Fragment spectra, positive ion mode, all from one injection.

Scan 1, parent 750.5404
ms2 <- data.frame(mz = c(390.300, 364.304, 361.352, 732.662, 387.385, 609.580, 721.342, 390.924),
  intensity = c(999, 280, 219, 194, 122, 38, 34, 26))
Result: Ion formula C43H77NO7P+; adduct and structure open. Class: Glycerophospholipids. A better scan would help confirm this. Eluted at 20.4 min.

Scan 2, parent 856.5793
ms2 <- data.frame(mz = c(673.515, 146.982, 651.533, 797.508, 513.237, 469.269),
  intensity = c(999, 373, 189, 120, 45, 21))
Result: Peaks explained: 797.508 C45H75NaO8P+, 651.533 C43H71O4+, 513.237 C27H39NaO6P+, 146.982 C2H5NaO4P+. A weak lead: PC 40:6, C48H84NO8P, [M+Na]+. Eluted at 20.3 min.

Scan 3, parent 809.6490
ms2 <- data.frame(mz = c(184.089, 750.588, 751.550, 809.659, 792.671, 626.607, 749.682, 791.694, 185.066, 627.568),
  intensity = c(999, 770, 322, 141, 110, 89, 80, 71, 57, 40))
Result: A weak lead: SM 42:4;O2, C47H89N2O6P, [M+H]+. A better scan would help confirm this. Eluted at 21.2 min.

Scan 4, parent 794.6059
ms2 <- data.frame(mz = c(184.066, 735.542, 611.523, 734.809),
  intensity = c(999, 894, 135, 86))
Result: Ion formula C46H85NO7P+; adduct and structure open. A better scan would help confirm this. Eluted at 20.1 min.

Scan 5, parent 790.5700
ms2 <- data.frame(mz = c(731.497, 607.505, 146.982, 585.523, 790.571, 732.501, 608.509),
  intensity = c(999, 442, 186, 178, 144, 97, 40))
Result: Likely formula C44H82NO7P ([M+Na]+, ion C44H82NNaO7P+). Class: Glycerophospholipids. Eluted at 20.0 min.

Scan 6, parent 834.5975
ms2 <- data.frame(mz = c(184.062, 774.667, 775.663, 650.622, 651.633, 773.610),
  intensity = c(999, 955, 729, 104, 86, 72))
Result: Ion formula C48H85NO8P+; adduct and structure open. A better scan would help confirm this. Much of the strong signal is not assigned to this ion. Eluted at 20.0 min.

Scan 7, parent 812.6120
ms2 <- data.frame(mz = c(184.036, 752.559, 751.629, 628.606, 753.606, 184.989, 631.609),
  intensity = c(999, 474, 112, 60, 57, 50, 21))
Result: A weak lead: PC 38:3, C46H86NO8P, [M+H]+. A better scan would help confirm this. Eluted at 21.0 min.

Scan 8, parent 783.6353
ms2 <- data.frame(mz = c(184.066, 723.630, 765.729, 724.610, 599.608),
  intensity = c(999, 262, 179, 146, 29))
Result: Ion formula probably C45H88N2O6P+. A better scan would help confirm this. Eluted at 20.8 min.

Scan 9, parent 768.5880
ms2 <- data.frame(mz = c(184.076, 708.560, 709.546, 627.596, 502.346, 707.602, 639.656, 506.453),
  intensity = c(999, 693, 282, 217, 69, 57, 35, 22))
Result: Ion formula probably C44H83NO7P+. Class: Glycerophospholipids. Eluted at 20.3 min.

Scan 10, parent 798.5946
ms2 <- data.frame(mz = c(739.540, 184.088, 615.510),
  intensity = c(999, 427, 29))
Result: Ion formula probably C45H85NO8P+. A better scan would help confirm this. Much of the strong signal is not assigned to this ion. Eluted at 20.6 min.

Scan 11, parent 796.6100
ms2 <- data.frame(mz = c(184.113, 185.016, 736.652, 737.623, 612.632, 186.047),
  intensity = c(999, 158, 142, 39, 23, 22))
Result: Ion formula probably C46H85NO7P+. The selected precursor is its M+2 isotope peak. Eluted at 20.1 min.

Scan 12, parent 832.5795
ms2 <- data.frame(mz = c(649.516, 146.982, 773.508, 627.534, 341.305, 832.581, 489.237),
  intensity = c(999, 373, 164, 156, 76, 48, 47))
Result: Fragments: 773.508 C43H75NaO8P+, 627.534 C41H71O4+, 489.237 C25H39NaO6P+, 341.305 C21H41O3+, 146.982 C2H5NaO4P+. A weak lead: PC 38:4, C46H84NO8P, [M+Na]+. Eluted at 20.7 min.

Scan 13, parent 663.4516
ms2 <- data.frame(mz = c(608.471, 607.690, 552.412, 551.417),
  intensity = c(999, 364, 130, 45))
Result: Ion formula C42H64O4P+; adduct and structure open. A better scan would help confirm this. Much of the strong signal is not assigned to this ion. Eluted at 21.2 min.

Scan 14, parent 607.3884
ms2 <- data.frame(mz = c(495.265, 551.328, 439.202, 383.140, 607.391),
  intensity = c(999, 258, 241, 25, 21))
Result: Main product ions: 551.328 C34H48O4P+, 495.265 C30H40O4P+, 439.202 C26H32O4P+. Likely formula C38H55O4P ([M+H]+, ion C38H56O4P+). Class: Organic phosphoric acids and derivatives. Eluted at 21.2 min.
Possible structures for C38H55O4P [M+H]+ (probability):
CC(C)(C)c1ccc(OP(=O)(Oc2ccc(C(C)(C)C)cc2C(C)(C)C)Oc2ccc(C(C)(C)C)cc2C(C)(C)C)cc1 (in silico), p=16%
(2-tert-butylphenyl) bis(2,4-ditert-butylphenyl) phosphate, CC(C)(C)c1ccc(OP(=O)(Oc2ccccc2C(C)(C)C)Oc2ccc(C(C)(C)C)cc2C(C)(C)C)c(C(C)(C)C)c1, p=4%
not listed, p=80%

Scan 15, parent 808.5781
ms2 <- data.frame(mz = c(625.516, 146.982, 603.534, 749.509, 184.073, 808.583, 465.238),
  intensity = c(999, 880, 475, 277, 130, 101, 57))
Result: Likely formula C44H84NO8P ([M+Na]+, ion C44H84NNaO8P+). Class: Glycerophospholipids. Eluted at 21.1 min.

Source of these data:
Mass spectrometer: LTQ Velos ETD
Study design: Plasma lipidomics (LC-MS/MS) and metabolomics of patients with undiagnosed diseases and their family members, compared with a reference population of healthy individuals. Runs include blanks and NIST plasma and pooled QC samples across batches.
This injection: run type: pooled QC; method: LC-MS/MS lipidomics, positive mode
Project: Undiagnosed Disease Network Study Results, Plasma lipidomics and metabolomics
